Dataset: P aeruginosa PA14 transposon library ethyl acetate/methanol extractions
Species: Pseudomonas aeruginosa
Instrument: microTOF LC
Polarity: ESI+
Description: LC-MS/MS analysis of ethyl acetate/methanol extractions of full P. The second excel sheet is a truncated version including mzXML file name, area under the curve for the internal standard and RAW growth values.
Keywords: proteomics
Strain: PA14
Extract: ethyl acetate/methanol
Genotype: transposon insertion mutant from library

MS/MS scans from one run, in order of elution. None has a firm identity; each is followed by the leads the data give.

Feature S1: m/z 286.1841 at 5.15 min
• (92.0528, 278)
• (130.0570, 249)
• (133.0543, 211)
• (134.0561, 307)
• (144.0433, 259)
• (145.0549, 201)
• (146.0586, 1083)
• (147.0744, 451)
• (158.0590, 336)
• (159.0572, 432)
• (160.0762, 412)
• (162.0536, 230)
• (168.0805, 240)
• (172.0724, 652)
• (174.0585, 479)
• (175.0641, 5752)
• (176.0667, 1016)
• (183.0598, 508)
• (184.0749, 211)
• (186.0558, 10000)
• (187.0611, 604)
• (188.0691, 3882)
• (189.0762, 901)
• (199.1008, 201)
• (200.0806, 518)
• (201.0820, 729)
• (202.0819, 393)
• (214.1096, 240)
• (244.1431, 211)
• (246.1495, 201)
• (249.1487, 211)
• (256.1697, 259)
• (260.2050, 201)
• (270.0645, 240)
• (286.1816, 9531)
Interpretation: Reads as calcium adduct ion (CaC15H29NNa+). Confidence 0.79.

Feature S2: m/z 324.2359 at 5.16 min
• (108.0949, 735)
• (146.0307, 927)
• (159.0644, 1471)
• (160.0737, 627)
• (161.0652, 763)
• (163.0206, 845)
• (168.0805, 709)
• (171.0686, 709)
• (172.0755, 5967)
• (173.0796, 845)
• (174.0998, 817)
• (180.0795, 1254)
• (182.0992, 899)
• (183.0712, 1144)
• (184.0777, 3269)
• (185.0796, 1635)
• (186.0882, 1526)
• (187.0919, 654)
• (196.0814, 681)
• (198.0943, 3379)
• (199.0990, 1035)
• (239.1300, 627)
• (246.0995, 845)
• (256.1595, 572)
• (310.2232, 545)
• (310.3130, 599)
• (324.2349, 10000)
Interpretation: Tentative composition C22H30NO+. This scan alone may not settle the call.

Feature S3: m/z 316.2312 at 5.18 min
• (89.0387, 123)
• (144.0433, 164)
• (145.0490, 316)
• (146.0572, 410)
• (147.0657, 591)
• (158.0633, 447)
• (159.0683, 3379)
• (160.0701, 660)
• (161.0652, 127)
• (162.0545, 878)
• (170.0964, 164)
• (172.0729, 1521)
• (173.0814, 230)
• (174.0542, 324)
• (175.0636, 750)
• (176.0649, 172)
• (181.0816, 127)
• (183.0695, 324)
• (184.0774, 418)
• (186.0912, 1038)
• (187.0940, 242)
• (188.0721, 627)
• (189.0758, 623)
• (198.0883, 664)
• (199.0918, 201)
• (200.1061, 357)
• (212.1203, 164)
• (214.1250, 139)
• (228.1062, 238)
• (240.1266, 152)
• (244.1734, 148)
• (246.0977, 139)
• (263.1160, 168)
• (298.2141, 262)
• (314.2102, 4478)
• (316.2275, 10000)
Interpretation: Tentative composition C20H30NO2+.

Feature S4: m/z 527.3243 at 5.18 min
• (116.9916, 353)
• (124.9544, 441)
• (153.1296, 530)
• (156.9900, 303)
• (166.9997, 429)
• (169.0488, 530)
• (176.7845, 366)
• (183.1115, 265)
• (184.0961, 315)
• (187.0593, 1400)
• (191.0533, 265)
• (193.1205, 328)
• (203.0960, 290)
• (209.0801, 467)
• (211.1299, 6797) C10H20NaO3+
• (212.1216, 782)
• (221.0343, 328)
• (241.9574, 353)
• (261.9043, 429)
• (317.1272, 290)
• (335.1451, 467)
• (342.1359, 290)
• (357.1920, 5498)
• (358.1858, 845)
• (359.1913, 366)
• (364.2586, 416)
• (369.1777, 530)
• (373.2549, 290)
• (381.2634, 9067)
• (382.2668, 1299)
• (411.1902, 454)
• (423.2659, 416)
• (437.2203, 277)
• (439.2485, 290)
• (444.2589, 277)
• (527.3174, 10000) precursor
Interpretation: Likely Rha-C10-C10, CCCCCCCC(CC(=O)O)OC(=O)CC(CCCCCCC)OC1OC(C)C(O)C(O)C1O or a close isomer (C26H48O9, [M+Na]+). Likely class: Fatty Acyls. Confidence 0.78.
Chance of each structure for C26H48O9 [M+Na]+: Rha-C10-C10, CCCCCCCC(CC(=O)O)OC(=O)CC(CCCCCCC)OC1OC(C)C(O)C(O)C1O, p=0.78; something else, p=0.22

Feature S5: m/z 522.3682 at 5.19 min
• (83.0912, 419)
• (85.0293, 671) C4H5O2+
• (93.0769, 461)
• (95.0861, 419) C7H11+
• (97.0665, 503) C6H9O+
• (125.1028, 587)
• (130.9964, 671) C4H3O5+
• (135.1181, 2096) C10H15+
• (153.1264, 10000) C10H17O+
• (154.1281, 671)
• (164.1374, 692)
• (171.1388, 3354) C10H19O2+
• (172.1432, 692)
• (185.0053, 671)
• (185.0833, 566)
• (189.0503, 461)
• (189.1463, 461) C10H21O3+
• (201.0121, 503)
• (211.1127, 398)
• (227.0927, 461) C11H15O5+
• (245.1105, 503)
• (261.2033, 881) C14H29O4+
• (269.0912, 545)
• (281.1323, 671)
• (298.2169, 461)
• (305.1361, 503)
• (317.1320, 503)
• (337.2137, 734)
• (349.1631, 545)
• (375.9073, 440)
• (381.2610, 398)
• (391.1859, 461)
• (409.1764, 503)
• (415.2281, 440)
• (423.2067, 587)
• (435.1569, 566)
Interpretation: Tentatively Rha-C10-C10, CCCCCCCC(CC(=O)O)OC(=O)CC(CCCCCCC)OC1OC(C)C(O)C(O)C1O or a related isomer (C26H48O9, [M+NH4]+). Confidence 0.56.
Chance of each structure for C26H48O9 [M+NH4]+: Rha-C10-C10, CCCCCCCC(CC(=O)O)OC(=O)CC(CCCCCCC)OC1OC(C)C(O)C(O)C1O, p=0.34; CCCCCCCCCCCC(CC(=O)O)OC(=O)CC(CCC)OC1OC(C)C(O)C(O)C1O, p=0.11; something else, p=0.55

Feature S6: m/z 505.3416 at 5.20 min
• (93.0708, 219)
• (95.0856, 326)
• (97.0669, 742)
• (107.0855, 618) C8H11+
• (111.1185, 623) C8H15+
• (135.1160, 2332) C10H15+
• (136.1206, 534)
• (153.1277, 10000) C10H17O+
• (154.1311, 1489)
• (171.1383, 4192) C10H19O2+
• (172.1391, 865)
Interpretation: Likely Rha-C10-C10, CCCCCCCC(CC(=O)O)OC(=O)CC(CCCCCCC)OC1OC(C)C(O)C(O)C1O or a close isomer (C26H48O9, [M+H]+). Likely class: Fatty Acyls. Confidence 0.80.
Chance of each structure for C26H48O9 [M+H]+: Rha-C10-C10, CCCCCCCC(CC(=O)O)OC(=O)CC(CCCCCCC)OC1OC(C)C(O)C(O)C1O, p=0.80; something else, p=0.20

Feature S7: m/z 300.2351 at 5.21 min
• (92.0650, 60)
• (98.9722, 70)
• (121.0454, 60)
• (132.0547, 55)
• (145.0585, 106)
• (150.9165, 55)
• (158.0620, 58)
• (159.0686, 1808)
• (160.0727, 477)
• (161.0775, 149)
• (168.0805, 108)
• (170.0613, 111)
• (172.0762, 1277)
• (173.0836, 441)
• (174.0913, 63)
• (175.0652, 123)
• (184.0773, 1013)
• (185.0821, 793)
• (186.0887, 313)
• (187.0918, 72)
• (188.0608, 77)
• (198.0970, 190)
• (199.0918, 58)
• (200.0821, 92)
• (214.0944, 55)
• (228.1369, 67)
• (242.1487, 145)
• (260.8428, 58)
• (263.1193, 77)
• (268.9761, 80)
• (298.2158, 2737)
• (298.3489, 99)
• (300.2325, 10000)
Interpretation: The ion is C20H30NO+.

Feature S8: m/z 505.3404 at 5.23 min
• (69.0743, 239)
• (95.0879, 266)
• (97.0632, 283)
• (107.0881, 340)
• (109.1038, 479)
• (111.1176, 396)
• (115.0760, 226)
• (135.1163, 2803) C10H15+
• (136.1222, 409)
• (153.1279, 10000) C10H17O+
• (154.1300, 806)
• (155.1347, 270)
• (171.1390, 4846) C10H19O2+
• (172.1400, 696)
• (189.1431, 226)
Interpretation: Likely Rha-C10-C10, CCCCCCCC(CC(=O)O)OC(=O)CC(CCCCCCC)OC1OC(C)C(O)C(O)C1O or a close isomer (C26H48O9, [M+H]+). Likely class: Fatty Acyls. Confidence 0.79.
Chance of each structure for C26H48O9 [M+H]+: Rha-C10-C10, CCCCCCCC(CC(=O)O)OC(=O)CC(CCCCCCC)OC1OC(C)C(O)C(O)C1O, p=0.79; something else, p=0.21
